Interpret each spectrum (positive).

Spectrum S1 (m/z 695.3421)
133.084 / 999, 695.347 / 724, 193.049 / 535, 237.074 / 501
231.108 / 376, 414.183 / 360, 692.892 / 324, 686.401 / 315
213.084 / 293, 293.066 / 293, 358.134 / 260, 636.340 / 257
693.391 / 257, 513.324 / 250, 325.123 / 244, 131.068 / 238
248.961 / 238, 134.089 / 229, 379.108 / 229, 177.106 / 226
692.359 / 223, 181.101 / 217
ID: Ion formula probably C32H55O16+. This ion alone may not settle the call. Elutes at 3.7 min.

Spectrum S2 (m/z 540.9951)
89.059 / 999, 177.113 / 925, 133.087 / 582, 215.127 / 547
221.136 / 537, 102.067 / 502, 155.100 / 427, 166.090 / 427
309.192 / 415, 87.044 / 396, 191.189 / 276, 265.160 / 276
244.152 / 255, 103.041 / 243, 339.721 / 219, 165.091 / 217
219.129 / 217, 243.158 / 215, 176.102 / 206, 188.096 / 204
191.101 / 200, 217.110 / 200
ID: By mass alone: 89.059 C4H9O2+, 87.044 C4H7O2+. Possible markers: 89.059 (polyethylene glycol unit). Elutes at 3.8 min.

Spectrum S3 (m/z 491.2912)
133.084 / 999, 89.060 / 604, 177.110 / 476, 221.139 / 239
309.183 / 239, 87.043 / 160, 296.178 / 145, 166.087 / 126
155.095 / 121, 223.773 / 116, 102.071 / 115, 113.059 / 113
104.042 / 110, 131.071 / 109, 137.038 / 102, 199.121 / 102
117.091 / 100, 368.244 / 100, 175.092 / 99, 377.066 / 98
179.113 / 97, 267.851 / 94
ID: By mass alone: 89.060 C4H9O2+, 87.043 C4H7O2+. Possible markers: 89.060 (polyethylene glycol unit). Elutes at 3.8 min.

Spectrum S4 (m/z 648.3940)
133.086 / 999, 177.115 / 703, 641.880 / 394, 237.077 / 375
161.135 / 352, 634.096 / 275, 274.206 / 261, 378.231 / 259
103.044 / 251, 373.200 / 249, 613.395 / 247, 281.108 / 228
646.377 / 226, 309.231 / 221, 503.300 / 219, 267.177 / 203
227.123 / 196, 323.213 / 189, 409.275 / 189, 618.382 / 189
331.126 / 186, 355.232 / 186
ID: Ion formula probably C32H58NO12+. A better scan would help confirm this. Confidence 0.75. Elutes at 3.7 min.
Fragment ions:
  133.086 C6H13O3+
  237.077 C12H13O5+
  355.232 C16H35O8+
  409.275 C20H41O8+
  618.382 C31H56NO11+ (loss of CH2O)

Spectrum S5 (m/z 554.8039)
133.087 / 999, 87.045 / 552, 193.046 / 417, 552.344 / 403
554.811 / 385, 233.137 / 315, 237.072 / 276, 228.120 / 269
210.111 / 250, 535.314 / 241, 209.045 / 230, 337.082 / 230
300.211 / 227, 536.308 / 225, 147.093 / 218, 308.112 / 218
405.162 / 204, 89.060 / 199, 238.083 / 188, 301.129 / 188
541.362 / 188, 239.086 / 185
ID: By mass alone: 89.060 C4H9O2+, 87.045 C4H7O2+. Possible markers: 89.060 (polyethylene glycol unit). Elutes at 4.0 min.

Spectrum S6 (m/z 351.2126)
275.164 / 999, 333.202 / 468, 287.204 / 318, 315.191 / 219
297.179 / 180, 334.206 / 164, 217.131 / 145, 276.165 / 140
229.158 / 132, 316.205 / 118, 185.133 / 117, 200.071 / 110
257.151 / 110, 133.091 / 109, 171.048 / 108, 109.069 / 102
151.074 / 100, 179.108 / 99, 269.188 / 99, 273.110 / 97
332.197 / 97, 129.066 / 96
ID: Ion formula probably C20H31O5+. A better scan would help confirm this. Confidence 0.89. Elutes at 3.8 min.
Fragment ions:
  151.074 C9H11O2+
  179.108 C11H15O2+
  185.133 C14H17+
  229.158 C16H21O+
  257.151 C17H21O2+ (loss of C3H10O3)
  269.188 C19H25O+ (loss of CH6O4)
  275.164 C17H23O3+ (loss of C3H8O2)
  333.202 C20H29O4+ (loss of H2O)

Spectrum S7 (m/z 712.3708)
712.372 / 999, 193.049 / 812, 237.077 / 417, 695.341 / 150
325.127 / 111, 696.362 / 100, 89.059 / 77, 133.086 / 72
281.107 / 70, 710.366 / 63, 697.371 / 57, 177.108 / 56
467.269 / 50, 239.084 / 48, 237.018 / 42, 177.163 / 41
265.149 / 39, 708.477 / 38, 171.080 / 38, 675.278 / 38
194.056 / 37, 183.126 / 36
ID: Ion formula probably C32H58NO16+. A better scan would help confirm this. Confidence 0.75. Elutes at 3.7 min.
Fragment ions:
  89.059 C4H9O2+
  133.086 C6H13O3+
  171.080 C12H11O+
  177.163 C13H21+
  193.049 C10H9O4+
  237.077 C12H13O5+
  325.127 C16H21O7+
  695.341 C32H55O16+ (loss of NH3)
  712.372 precursor

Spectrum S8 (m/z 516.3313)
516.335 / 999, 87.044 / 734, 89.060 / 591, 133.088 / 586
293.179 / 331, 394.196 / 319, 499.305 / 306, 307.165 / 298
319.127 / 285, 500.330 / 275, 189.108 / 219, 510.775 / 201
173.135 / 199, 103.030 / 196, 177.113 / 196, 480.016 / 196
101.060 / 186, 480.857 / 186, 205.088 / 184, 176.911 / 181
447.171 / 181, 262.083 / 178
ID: Mass differences fit NH3 to 499.305. By mass alone: 89.060 C4H9O2+, 87.044 C4H7O2+. Possible markers: 89.060 (polyethylene glycol unit). Elutes at 3.7 min.

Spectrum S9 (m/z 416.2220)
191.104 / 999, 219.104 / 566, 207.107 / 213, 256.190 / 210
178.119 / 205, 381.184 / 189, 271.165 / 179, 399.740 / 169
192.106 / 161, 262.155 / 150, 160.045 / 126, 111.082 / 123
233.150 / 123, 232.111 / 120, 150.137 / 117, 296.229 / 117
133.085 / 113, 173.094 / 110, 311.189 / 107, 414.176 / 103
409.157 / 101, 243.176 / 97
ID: Mass differences fit H2O + NH3 to 381.184. By mass alone: 111.082 C7H11O+. Elutes at 3.8 min.

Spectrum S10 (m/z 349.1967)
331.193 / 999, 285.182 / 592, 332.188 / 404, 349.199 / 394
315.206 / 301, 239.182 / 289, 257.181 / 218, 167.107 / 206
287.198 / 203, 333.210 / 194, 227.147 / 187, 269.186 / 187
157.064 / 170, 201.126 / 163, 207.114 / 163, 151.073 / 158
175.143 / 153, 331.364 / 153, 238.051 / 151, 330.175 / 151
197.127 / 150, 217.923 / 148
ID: Ion formula probably C20H29O5+. A better scan would help confirm this. Some main peaks are unassigned, so the spectrum may be mixed. Elutes at 4.0 min.

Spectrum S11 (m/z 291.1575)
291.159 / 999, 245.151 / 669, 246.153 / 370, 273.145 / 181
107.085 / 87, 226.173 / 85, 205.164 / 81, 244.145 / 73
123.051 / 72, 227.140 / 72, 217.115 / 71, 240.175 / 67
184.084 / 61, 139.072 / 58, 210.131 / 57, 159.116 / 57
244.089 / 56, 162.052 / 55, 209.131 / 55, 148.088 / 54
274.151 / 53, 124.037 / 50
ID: Ion formula probably C17H23O4+. Elutes at 4.1 min.

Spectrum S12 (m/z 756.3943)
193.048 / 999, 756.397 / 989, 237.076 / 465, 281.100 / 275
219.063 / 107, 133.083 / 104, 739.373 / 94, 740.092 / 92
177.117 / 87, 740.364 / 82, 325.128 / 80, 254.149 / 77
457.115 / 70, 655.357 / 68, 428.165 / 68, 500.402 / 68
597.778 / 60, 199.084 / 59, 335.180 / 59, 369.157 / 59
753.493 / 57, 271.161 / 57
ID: Ion formula probably C34H62NO17+. A better scan would help confirm this. Confidence 0.65. Elutes at 3.7 min.
Fragment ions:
  193.048 C10H9O4+
  219.063 C12H11O4+
  237.076 C12H13O5+
  281.100 C14H17O6+
  325.128 C16H21O7+
  335.180 C26H23+
  457.115 C16H25O15+
  655.357 C30H55O15+
  739.373 C34H59O17+ (loss of NH3)
  740.364 C33H58NO17+ (loss of CH4)
  756.397 precursor

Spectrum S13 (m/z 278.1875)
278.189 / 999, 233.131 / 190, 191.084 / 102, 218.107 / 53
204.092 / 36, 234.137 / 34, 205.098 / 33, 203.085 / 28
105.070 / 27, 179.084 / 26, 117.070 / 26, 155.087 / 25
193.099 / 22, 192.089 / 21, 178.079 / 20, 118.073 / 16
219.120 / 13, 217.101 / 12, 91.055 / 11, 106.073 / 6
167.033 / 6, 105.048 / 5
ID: Ion formula probably C20H24N+. A better scan would help confirm this. Confidence 0.84. Elutes at 4.1 min.
Fragment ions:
  91.055 C7H7+
  105.070 C8H9+
  117.070 C9H9+
  155.087 C12H11+
  179.084 C14H11+ (loss of C6H13N)
  191.084 C15H11+ (loss of C5H13N)
  193.099 C15H13+ (loss of C5H11N)
  205.098 C16H13+ (loss of C4H11N)
  233.131 C18H17+ (loss of C2H7N)
  278.189 precursor

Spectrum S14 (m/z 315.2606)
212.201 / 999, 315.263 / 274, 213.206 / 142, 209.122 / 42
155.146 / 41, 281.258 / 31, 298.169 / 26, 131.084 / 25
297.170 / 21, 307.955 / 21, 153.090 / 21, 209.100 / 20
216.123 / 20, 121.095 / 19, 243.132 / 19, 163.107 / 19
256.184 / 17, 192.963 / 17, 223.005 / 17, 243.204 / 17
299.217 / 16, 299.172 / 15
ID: Ion formula probably C17H35N2O3+. A better scan would help confirm this. Confidence 0.87. Elutes at 4.0 min.
Fragment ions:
  212.201 C13H26NO+
  315.263 precursor
Structure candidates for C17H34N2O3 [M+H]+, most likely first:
  2-[3-(decanoylamino)propyl-dimethylazaniumyl]acetate, CCCCCCCCCC(=O)NCCC[N+](C)(C)CC(=O)[O-]: 0.42
  something else: 0.58

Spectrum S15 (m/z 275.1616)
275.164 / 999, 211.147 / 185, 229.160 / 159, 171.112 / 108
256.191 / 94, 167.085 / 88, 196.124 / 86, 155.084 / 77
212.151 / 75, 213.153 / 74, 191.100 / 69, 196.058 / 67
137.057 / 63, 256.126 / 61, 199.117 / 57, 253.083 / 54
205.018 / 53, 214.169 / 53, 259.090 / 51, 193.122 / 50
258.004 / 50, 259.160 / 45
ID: Ion formula probably C17H23O3+. A better scan would help confirm this. Elutes at 3.8 min.

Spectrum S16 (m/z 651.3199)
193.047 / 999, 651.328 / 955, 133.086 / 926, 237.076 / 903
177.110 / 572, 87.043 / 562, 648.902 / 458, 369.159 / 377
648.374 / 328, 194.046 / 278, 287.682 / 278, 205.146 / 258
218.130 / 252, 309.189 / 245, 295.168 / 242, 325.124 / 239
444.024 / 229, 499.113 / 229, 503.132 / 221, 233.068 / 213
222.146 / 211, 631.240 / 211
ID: Ion formula probably C30H51O15+. This ion alone may not settle the call. Confidence 0.73. Elutes at 3.7 min.
Fragment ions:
  87.043 C4H7O2+
  133.086 C6H13O3+
  177.110 C8H17O4+
  193.047 C10H9O4+
  237.076 C12H13O5+
  295.168 C20H23O2+
  309.189 C14H29O7+
  651.328 precursor

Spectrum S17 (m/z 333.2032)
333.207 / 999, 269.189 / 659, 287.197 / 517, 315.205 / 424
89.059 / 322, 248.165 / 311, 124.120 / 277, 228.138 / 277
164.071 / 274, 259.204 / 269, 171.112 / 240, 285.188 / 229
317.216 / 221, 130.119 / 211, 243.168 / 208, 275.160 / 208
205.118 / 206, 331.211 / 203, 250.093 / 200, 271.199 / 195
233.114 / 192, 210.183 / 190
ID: Ion formula probably C20H29O4+. A better scan would help confirm this. Elutes at 3.9 min.

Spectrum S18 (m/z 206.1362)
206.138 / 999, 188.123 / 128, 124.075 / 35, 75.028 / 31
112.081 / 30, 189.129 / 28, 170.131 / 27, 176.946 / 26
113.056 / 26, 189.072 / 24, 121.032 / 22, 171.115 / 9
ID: The ion is C9H20NO4+. A better scan would help confirm this. Elutes at 4.0 min.

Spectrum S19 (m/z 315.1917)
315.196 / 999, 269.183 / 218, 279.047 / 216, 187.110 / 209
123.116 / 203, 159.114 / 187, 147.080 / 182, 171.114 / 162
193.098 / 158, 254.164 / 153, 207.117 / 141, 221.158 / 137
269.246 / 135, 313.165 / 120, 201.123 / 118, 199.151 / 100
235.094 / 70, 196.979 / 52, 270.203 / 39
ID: Ion formula probably C20H27O3+. A better scan would help confirm this. Elutes at 3.7 min.

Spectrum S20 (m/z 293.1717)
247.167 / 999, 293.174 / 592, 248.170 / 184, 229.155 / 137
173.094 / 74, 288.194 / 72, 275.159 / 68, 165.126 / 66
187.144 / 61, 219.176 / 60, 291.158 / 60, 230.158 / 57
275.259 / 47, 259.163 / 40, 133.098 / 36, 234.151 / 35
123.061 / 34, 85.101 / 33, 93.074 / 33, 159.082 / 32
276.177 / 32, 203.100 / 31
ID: Ion C17H25O4+, likely [M+H]+ of C17H24O4; structure open. A better scan would help confirm this. Confidence 0.77. Elutes at 3.8 min.
Fragment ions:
  165.126 C11H17O+
  173.094 C12H13O+
  219.176 C15H23O+ (loss of C2H2O3)
  247.167 C16H23O2+ (loss of CH2O2)
  293.174 precursor

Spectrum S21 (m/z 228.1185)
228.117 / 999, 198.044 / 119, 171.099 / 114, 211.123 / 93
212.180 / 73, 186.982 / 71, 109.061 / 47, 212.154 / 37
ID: Ion formula probably C9H19NNaO4+. This ion alone may not settle the call. Elutes at 3.7 min.

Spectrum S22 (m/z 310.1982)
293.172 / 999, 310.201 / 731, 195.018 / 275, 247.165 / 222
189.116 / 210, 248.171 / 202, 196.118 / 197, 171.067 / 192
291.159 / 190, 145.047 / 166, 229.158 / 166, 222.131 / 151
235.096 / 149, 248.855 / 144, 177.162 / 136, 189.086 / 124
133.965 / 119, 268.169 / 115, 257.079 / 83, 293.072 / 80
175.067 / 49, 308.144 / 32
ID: Ion formula probably C17H28NO4+. This ion alone may not settle the call. Elutes at 3.9 min.

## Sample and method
Organism: Homo sapiens
Instrument: maXis
Preparation in this study: Skin swab extracts analysed by LC-MS/MS on a maXis qTOF instrument.
Material: skin swab extract
Project: skin swabs
Tags: skin swabs, lesions
